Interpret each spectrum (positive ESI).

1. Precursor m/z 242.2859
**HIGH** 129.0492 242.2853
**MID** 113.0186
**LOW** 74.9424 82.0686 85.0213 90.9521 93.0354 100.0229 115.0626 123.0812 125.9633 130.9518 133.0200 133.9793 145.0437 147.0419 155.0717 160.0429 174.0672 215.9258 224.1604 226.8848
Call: Tentative composition C16H36N+. This scan alone may not settle the call. Much of the strong signal is not assigned to this ion. RT = 5.7 min

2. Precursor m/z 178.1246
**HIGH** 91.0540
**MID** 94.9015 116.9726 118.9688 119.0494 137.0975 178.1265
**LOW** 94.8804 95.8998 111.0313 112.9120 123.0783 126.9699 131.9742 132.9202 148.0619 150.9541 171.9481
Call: The ion is C11H16NO+. This scan alone may not settle the call. RT = 5.7 min

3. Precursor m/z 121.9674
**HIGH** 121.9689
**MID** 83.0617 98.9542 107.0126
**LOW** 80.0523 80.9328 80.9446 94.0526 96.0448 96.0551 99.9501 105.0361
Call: Likely inorganic or metal-containing ion. This scan alone may not settle the call. (p = 0.64). RT = 5.7 min

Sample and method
Instrument: maXis
Run type: blank
Title: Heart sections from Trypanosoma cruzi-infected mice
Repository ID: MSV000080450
